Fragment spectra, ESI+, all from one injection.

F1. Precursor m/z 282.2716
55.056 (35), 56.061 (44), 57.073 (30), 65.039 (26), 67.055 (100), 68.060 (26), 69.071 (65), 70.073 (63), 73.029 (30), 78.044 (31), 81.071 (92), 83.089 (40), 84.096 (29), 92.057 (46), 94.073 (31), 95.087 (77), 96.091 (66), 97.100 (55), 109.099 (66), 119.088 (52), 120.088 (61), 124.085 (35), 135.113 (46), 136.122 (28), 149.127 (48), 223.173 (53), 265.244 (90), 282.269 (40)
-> Mass differences fit NH3 to 265.244. Small ions: 81.071 C6H9+, 69.071 C5H9+, 67.055 C5H7+. It comes off at 407 s.

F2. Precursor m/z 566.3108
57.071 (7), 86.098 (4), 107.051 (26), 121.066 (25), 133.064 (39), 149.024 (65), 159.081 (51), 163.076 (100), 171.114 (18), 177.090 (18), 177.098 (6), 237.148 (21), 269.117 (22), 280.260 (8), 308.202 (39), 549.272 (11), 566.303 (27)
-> Tentative formulas, best first: C33H44NO7+ 0.28. It comes off at 418 s.

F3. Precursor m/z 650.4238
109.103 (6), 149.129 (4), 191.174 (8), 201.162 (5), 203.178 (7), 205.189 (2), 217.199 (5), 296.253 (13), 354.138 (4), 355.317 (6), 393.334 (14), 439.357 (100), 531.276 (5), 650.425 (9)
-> Ion C36H60NO9+, likely [M+NH4]+ of C36H56O9; structure open. It comes off at 422 s.
Structure candidates for C36H56O9 [M+NH4]+, most likely first: Calenduloside E, CC1(C)CCC2(C(=O)O)CCC3(C)C(=CCC4C5(C)CCC(OC6OC(C(=O)O)C(O)C(O)C6O)C(C)(C)C5CCC43C)C2C1: 0.30 | not listed: 0.70

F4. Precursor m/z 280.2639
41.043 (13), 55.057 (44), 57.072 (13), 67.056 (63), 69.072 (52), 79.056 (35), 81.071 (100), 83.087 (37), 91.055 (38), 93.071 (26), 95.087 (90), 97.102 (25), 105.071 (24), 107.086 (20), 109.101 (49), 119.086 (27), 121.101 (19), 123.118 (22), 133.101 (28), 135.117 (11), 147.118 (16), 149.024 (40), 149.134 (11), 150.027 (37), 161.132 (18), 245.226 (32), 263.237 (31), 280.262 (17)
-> Mass differences fit NH3 to 263.237, H2O + NH3 to 245.226. A weak lead: FA 18:2 amide, C18H33NO, [M+H]+. It comes off at 418 s.

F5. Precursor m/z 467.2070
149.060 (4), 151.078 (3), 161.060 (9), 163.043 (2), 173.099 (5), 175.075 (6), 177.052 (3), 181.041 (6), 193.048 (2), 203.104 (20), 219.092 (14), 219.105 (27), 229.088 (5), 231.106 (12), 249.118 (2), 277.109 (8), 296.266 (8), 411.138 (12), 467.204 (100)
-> Ion formula probably C27H31O7+. It comes off at 423 s.

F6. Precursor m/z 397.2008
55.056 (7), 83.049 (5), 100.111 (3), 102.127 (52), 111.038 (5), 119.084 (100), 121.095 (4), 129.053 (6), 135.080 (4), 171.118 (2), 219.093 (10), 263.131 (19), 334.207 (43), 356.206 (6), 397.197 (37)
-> Ion formula probably C24H29O5+. A better scan would help confirm this. It comes off at 414 s.

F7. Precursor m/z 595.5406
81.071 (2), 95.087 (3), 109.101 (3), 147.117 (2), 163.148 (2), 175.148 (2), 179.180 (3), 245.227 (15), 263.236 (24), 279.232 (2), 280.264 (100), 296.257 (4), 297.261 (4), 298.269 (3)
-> Ion formula probably C36H71N2O4+. It comes off at 410 s.

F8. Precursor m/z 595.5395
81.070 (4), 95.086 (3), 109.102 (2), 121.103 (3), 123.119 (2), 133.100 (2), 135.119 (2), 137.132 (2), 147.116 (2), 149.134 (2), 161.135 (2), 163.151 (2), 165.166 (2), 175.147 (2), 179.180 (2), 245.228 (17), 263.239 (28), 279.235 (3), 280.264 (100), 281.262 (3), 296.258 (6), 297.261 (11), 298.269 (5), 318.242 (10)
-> Ion formula probably C36H71N2O4+. It comes off at 418 s.

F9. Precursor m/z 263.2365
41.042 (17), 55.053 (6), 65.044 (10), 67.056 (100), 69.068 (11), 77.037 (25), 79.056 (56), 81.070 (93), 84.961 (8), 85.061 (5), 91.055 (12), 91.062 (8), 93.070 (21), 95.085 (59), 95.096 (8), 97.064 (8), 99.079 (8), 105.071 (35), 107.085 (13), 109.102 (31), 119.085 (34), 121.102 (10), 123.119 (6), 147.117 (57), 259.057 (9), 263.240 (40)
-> Ion C18H31O+, likely [M+H]+ of C18H30O; structure open. It comes off at 408 s.

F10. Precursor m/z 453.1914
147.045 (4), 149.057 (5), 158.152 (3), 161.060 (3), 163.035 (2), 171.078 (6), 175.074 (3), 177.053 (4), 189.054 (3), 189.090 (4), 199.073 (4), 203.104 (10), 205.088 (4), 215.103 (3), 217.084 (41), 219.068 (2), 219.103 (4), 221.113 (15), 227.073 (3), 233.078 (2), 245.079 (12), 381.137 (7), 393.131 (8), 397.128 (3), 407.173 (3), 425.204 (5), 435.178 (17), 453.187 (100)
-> Ion formula probably C26H29O7+. A better scan would help confirm this. It comes off at 416 s.

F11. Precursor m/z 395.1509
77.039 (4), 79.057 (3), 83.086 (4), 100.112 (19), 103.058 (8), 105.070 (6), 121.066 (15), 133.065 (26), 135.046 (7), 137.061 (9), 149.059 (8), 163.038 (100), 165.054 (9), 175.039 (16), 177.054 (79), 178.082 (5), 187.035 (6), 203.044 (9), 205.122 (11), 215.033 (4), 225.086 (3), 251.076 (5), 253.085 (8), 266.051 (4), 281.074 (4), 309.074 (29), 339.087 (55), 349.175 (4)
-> Mass differences fit C4H8 to 339.087. Ion formula probably C23H23O6+. It comes off at 420 s.
Structure candidates for C23H22O6 [M+H]+, most likely first: COc1ccc2c(c1CC=C(C)C)OC1COc3cc4c(cc3C1C2=O)OCO4 (in silico): 0.13 | not listed: 0.87

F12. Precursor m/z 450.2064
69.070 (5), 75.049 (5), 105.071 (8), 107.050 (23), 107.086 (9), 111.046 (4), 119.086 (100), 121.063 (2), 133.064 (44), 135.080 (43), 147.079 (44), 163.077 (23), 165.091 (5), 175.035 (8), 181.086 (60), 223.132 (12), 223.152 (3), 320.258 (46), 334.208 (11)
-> Small ions: 119.086 C9H11+, 107.086 C8H11+. It comes off at 409 s.

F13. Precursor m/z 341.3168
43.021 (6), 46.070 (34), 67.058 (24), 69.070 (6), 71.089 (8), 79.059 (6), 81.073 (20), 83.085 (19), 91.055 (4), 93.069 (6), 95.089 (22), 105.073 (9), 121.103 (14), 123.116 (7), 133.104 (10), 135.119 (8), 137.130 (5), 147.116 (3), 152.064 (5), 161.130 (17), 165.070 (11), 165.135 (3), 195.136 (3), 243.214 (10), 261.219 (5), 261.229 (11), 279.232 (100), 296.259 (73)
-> Mass differences fit C2H7N to 296.259. Small ions: 83.085 C6H11+, 69.070 C5H9+. It comes off at 409 s.

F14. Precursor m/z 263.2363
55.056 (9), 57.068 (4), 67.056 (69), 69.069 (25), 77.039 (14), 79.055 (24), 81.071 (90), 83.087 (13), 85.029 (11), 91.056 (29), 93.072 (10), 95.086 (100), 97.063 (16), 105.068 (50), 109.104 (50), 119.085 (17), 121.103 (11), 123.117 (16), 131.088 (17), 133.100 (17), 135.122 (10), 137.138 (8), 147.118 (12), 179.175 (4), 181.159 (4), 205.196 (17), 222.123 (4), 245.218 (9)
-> Ion formula C18H31O+; adduct and structure open. Class: Fatty Acyls. It comes off at 419 s.

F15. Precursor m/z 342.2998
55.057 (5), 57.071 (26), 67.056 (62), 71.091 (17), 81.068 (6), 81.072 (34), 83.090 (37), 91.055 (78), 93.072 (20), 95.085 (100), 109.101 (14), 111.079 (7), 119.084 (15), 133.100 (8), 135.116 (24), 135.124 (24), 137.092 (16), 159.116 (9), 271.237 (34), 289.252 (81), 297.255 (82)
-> Ion formula probably C20H40NO3+. It comes off at 406 s.

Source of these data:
Source given for the study: unidentified soil organisms
Acquired on: TripleTOF 5600
Method: positive mode, TripleTOF 5600
Material: soil
Project: Nitrogen deposition soil samples
Repository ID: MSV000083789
